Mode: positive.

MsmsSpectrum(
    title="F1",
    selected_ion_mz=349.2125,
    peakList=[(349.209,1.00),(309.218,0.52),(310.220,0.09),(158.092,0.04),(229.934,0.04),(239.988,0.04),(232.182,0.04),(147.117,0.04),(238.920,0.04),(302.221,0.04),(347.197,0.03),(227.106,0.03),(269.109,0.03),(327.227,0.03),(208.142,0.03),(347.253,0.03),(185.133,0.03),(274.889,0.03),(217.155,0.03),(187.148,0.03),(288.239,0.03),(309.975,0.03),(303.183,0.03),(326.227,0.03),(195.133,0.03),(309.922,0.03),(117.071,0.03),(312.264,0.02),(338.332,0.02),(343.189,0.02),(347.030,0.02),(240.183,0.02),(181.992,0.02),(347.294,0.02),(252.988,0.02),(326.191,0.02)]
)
Formula candidates: C19H29N2O4+ 0.10. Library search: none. It comes off at 11.7 min.

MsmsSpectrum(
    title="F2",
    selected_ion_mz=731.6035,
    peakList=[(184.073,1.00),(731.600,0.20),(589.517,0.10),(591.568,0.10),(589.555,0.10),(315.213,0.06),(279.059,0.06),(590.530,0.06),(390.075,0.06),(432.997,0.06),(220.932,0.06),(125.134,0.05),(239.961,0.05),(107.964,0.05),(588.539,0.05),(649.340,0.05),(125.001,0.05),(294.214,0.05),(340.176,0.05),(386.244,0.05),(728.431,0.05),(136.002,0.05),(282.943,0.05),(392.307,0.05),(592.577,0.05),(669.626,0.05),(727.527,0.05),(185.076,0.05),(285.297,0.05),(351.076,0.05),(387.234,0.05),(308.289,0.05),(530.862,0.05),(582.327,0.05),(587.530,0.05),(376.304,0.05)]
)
Tentative composition C41H84N2O6P+. Estimated probability 0.90. It comes off at 12.7 min.
Fragment ions: 125.001: C2H6O4P+; 184.073: C5H15NO4P+; 731.600: precursor

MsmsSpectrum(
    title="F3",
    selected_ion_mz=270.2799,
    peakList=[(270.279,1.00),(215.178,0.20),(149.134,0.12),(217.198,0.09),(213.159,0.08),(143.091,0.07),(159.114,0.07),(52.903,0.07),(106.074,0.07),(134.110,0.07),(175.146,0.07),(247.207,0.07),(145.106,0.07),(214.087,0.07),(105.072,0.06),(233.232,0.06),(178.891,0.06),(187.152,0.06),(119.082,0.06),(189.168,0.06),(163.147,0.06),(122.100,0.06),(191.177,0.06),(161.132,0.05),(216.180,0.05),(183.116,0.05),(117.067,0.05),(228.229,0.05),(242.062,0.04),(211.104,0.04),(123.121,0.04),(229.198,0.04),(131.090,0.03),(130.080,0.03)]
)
Neutral losses: C3H6 to 228.229. Formula: undetermined. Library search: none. It comes off at 12.3 min.

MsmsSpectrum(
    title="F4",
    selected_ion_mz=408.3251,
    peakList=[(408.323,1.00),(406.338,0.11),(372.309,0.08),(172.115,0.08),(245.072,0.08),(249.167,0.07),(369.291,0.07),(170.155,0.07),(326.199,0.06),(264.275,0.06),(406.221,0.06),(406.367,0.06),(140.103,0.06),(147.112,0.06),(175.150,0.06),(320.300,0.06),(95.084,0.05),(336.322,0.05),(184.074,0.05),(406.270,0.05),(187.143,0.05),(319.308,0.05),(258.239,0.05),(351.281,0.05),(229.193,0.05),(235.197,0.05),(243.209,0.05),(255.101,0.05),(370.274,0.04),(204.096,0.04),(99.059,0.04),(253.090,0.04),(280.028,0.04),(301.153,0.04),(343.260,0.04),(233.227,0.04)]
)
Tentative composition C21H47NO4P+. This scan alone may not settle the call. It comes off at 13.0 min.

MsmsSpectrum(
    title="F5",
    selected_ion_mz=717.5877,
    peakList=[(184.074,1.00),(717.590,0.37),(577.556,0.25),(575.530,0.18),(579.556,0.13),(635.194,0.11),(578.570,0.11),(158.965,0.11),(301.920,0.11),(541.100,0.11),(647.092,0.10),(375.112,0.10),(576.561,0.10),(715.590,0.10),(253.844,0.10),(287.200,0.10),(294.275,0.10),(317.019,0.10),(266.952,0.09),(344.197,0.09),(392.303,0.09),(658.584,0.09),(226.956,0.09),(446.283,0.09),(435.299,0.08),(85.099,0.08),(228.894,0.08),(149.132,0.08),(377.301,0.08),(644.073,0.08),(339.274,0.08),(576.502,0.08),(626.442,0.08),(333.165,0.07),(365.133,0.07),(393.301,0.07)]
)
Tentative composition C40H82N2O6P+. This scan alone may not settle the call. Estimated probability 0.89. It comes off at 11.8 min.
Fragment ions: 85.099: C6H13+; 149.132: C11H17+; 287.200: C19H27O2+; 294.275: C19H36NO+; 339.274: C16H40N2O3P+; 435.299: C21H44N2O5P+; 717.590: precursor

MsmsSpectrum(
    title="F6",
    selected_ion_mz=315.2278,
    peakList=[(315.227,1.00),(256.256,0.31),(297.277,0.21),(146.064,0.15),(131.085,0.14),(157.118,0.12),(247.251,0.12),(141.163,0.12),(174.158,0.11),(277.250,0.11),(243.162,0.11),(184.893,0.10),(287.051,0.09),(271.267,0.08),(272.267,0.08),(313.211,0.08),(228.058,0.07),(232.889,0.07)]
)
By mass alone: 141.163 C10H21+. Formula: undetermined. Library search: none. It comes off at 12.7 min.

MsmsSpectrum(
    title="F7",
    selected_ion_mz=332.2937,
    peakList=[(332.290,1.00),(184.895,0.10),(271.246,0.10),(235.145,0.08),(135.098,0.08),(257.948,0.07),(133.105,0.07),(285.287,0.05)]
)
Composition C20H39NNaO+; not identified further. Another ion of the same compound would help confirm this. It comes off at 12.6 min.

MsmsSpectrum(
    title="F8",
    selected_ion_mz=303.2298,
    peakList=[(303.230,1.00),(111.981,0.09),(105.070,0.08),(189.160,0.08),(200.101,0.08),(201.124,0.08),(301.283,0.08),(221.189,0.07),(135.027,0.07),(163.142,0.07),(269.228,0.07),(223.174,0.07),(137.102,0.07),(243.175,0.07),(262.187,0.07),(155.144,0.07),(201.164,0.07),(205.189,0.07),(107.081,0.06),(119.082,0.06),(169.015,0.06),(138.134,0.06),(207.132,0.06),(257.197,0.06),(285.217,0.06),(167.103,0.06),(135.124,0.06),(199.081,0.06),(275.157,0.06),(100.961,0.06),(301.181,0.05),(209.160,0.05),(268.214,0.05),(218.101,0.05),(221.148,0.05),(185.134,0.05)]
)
Tentative composition C20H31O2+. This scan alone may not settle the call. It comes off at 11.8 min.

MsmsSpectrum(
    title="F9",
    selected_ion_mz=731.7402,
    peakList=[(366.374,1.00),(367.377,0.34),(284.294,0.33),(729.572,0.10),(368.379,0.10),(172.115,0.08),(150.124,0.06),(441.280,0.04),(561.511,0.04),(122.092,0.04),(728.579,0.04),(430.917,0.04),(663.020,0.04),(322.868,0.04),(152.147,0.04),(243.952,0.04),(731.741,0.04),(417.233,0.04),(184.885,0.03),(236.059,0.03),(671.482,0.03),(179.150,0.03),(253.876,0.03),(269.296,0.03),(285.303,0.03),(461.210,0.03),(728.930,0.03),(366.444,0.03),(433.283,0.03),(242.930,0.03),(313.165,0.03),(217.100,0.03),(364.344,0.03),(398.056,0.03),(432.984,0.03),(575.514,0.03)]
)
Tentative composition C48H95N2O2+. Estimated probability 0.78. It comes off at 13.7 min.
Fragment ions: 284.294: C18H38NO+; 366.374: C24H48NO+; 731.741: precursor

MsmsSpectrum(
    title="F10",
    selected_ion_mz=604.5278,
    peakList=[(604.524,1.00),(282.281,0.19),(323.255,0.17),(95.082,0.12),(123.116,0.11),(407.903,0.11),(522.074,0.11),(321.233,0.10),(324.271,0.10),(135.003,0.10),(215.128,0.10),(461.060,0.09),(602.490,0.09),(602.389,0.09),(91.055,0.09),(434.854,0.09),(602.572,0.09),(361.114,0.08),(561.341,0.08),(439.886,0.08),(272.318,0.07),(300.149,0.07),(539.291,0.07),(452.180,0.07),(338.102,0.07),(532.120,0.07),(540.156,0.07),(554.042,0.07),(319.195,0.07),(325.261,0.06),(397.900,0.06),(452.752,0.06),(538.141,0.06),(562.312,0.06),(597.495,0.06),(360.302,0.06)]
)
Composition C36H71NNaO4+; not identified further. Another ion of the same compound would help confirm this. It comes off at 11.8 min.

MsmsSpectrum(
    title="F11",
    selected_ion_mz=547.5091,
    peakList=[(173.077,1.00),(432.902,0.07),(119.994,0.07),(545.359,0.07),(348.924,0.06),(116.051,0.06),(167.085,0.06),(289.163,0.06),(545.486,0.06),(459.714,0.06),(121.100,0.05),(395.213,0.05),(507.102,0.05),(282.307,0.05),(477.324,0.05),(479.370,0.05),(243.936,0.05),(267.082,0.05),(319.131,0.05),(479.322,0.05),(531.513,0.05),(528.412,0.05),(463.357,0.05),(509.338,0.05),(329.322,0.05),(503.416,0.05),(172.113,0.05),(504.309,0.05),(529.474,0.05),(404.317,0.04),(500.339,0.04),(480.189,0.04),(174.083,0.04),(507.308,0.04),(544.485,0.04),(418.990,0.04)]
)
Tentative composition C36H67O3+. Another ion of the same compound would help confirm this. Much of the strong signal is not assigned to this ion. It comes off at 12.5 min.

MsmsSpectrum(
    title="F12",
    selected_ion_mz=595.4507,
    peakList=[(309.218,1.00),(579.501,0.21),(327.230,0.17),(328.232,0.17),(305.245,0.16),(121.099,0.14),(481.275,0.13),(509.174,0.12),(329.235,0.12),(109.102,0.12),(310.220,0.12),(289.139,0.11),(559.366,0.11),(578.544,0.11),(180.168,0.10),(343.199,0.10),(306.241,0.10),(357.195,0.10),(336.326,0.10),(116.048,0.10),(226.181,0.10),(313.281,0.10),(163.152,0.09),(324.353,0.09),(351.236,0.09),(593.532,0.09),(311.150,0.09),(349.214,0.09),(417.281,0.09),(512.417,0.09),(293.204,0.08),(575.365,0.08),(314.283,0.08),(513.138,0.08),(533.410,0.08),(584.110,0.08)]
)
By mass alone: 109.102 C8H13+. Formula candidates: C37H59N2O4+ 0.14. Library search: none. It comes off at 11.8 min.

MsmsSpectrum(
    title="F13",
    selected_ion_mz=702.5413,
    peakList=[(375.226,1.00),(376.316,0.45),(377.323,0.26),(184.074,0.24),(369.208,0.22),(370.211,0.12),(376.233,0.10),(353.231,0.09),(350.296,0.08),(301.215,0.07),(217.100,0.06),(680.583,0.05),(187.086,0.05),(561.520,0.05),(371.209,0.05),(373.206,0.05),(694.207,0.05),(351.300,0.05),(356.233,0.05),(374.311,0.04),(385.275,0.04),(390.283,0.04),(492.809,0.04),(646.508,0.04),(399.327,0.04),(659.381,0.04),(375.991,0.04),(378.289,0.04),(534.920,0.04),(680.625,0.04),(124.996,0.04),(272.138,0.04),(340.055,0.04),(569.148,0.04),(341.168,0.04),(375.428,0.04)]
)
Tentative composition C39H77NO7P+. This scan alone may not settle the call. Estimated probability 0.67. It comes off at 12.0 min.
Fragment ions: 301.215: C20H29O2+; 561.520: C37H69O3+

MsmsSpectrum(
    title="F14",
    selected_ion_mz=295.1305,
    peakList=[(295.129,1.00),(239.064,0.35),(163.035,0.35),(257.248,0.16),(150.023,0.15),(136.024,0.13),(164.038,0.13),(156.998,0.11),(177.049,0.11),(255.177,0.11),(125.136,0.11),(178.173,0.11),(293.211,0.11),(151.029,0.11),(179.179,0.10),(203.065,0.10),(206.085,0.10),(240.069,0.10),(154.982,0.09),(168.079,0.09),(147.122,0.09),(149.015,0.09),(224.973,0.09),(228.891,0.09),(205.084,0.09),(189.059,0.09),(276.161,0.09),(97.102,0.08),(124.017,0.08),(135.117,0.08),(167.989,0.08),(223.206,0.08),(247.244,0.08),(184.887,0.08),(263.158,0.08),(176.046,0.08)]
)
Neutral losses: C4H8 to 239.064. By mass alone: 97.102 C7H13+. Formula: undetermined. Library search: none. It comes off at 12.1 min.

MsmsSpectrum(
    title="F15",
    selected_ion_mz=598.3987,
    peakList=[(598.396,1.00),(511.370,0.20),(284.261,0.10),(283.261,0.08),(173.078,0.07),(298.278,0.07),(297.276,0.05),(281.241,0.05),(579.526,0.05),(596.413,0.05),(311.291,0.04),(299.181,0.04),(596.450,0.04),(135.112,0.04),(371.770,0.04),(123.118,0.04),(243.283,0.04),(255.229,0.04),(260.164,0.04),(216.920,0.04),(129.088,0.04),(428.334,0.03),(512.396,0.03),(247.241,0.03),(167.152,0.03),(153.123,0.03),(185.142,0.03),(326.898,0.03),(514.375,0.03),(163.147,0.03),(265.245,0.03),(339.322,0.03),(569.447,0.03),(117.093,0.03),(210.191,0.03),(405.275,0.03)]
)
Neutral losses: C3H2O3 to 512.396. By mass alone: 123.118 C9H15+. Formula: undetermined. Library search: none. It comes off at 13.0 min.

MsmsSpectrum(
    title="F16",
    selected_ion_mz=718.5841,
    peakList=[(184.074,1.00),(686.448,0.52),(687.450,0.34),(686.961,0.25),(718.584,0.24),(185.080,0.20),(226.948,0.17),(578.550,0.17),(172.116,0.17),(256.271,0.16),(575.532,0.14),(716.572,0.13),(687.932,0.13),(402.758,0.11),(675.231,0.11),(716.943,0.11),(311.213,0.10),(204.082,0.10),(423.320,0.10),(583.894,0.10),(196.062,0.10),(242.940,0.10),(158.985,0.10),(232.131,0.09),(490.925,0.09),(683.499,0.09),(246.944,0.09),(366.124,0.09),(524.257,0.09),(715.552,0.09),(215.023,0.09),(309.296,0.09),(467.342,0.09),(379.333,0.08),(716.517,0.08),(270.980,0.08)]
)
Tentative composition C40H81NO7P+. This scan alone may not settle the call. It comes off at 12.9 min.

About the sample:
Source given for the study: mixed oral bacterial isolates
MS platform: maXis
This injection: material: biofilm extract
Project: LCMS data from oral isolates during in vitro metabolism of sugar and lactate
Keywords: oral bacteria
